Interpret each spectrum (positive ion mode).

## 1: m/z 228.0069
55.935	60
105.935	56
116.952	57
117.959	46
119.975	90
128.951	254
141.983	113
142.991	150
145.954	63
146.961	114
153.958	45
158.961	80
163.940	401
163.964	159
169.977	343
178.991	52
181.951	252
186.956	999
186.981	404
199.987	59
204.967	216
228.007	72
Likely inorganic or metal-containing ion. Retention time: 25.8 min.

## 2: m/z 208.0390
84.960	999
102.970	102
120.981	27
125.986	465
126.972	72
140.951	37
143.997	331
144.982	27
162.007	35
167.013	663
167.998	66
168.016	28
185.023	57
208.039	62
Probably not a sample metabolite as such: calcium adduct ion, CaC7H10N3O2+. Retention time: 25.7 min.

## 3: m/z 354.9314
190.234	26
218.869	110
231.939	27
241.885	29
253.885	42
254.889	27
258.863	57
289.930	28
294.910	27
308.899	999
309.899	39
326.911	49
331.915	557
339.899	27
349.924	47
Likely inorganic or metal-containing ion. Retention time: 25.7 min.

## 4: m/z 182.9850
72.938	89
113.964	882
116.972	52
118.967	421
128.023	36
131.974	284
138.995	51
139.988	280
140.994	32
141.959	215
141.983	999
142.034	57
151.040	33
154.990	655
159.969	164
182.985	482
Likely inorganic or metal-containing ion. Retention time: 25.8 min.

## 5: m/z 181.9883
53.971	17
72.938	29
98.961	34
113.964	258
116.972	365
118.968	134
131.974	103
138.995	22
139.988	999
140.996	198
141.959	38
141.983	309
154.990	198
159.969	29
Likely inorganic or metal-containing ion. Retention time: 25.8 min.

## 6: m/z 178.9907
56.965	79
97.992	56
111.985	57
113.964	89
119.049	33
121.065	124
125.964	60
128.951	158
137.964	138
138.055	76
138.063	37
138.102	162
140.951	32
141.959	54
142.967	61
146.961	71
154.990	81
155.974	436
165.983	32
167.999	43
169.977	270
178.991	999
Likely inorganic or metal-containing ion. Retention time: 25.7 min.

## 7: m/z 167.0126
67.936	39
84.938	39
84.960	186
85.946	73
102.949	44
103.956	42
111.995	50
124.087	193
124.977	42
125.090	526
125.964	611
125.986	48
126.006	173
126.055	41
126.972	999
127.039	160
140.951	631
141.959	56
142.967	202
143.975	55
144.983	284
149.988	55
Probably not a sample metabolite as such: iron adduct ion, FeC5H12ONa+. Retention time: 25.7 min.

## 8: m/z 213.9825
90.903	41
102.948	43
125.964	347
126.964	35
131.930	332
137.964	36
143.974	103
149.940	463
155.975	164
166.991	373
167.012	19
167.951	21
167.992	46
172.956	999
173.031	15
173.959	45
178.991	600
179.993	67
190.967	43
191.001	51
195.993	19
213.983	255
Likely inorganic or metal-containing ion. Retention time: 25.8 min.

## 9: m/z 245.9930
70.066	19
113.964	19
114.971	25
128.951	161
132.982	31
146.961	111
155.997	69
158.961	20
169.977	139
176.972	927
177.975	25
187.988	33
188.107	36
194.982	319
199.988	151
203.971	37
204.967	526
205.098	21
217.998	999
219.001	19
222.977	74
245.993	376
Likely inorganic or metal-containing ion. Retention time: 25.8 min.

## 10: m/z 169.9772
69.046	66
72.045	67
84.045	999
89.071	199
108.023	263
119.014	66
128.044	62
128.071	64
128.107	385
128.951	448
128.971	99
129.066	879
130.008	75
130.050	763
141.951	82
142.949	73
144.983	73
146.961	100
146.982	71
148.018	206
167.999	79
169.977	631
No annotation. Retention time: 25.8 min.

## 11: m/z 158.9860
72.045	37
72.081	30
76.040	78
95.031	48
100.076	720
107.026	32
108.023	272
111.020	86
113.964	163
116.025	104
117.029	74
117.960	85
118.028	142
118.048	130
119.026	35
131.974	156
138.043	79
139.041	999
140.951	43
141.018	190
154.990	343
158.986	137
Mass differences fit HCN to 131.974, CH3NO to 113.964. Retention time: 25.7 min.

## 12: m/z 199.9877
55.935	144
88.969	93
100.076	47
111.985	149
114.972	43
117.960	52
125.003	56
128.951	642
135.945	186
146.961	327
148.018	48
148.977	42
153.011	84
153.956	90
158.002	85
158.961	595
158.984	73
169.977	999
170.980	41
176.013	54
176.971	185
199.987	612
Likely inorganic or metal-containing ion. Retention time: 25.7 min.

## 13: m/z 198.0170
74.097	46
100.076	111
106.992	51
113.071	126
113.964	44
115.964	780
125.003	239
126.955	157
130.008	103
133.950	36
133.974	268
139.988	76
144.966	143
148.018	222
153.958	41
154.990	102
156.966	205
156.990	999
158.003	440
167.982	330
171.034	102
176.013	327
Likely inorganic or metal-containing ion. This scan alone may not settle the call. Retention time: 25.7 min.

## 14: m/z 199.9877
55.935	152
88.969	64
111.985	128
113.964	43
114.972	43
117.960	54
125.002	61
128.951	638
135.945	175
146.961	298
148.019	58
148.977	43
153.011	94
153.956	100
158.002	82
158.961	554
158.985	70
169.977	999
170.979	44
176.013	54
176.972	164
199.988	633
Likely inorganic or metal-containing ion. Retention time: 25.7 min.

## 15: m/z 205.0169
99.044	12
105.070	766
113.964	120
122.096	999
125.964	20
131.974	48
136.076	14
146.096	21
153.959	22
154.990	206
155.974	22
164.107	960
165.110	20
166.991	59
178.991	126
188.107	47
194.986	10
No confident match or formula. Retention time: 25.8 min.

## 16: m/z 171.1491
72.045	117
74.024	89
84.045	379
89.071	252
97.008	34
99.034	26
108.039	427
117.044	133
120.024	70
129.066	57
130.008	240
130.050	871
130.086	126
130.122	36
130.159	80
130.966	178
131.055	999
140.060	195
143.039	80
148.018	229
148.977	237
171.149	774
Ion formula probably C9H19N2O+. The call may need more than this one scan. Much of the strong signal is not assigned to this ion. Retention time: 25.8 min.

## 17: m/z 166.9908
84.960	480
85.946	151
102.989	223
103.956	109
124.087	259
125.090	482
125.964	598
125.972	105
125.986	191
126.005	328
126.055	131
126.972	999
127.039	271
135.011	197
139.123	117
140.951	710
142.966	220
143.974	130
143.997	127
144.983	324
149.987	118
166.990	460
Likely inorganic or metal-containing ion. Retention time: 25.8 min.

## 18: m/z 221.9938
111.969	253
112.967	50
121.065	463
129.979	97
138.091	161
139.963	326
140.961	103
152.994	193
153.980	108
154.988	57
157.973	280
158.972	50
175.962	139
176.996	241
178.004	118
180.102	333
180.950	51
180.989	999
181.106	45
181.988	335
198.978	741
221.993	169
Probably not a sample metabolite as such: iron adduct ion, FeC4H10N2O5+. This scan alone may not settle the call. Retention time: 25.7 min.

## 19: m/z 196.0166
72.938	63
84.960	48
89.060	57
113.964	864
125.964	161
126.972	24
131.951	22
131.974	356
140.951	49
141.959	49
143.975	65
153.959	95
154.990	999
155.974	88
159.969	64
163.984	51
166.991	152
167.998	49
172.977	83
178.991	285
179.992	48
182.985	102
Likely inorganic or metal-containing ion. Retention time: 25.7 min.

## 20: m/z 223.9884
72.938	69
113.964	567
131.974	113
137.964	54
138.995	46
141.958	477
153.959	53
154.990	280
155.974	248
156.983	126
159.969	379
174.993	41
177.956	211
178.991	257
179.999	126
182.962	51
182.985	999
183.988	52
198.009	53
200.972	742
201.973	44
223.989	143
Likely inorganic or metal-containing ion. Retention time: 25.8 min.

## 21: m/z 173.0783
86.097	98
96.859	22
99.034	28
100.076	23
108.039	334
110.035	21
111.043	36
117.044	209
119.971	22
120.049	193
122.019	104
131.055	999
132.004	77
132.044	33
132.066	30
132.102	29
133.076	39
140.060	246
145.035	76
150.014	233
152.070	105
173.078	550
Ion formula probably C6H14NaO4+. The call may need more than this one scan. Much of the strong signal is not assigned to this ion. Retention time: 25.7 min.

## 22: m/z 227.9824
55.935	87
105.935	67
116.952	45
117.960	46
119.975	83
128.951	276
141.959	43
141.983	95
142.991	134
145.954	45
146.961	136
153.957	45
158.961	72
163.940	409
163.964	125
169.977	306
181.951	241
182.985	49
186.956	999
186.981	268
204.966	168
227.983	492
Likely inorganic or metal-containing ion. Retention time: 25.8 min.

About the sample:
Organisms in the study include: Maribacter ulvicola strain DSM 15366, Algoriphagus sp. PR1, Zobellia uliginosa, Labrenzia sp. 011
Medium: marine broth
Extract: SPE with methanol steps (20, 50, 100%)
Data set: SPE extracts of four marine bacteria cultured in marine broth
Tags: Marine bacteria
MassIVE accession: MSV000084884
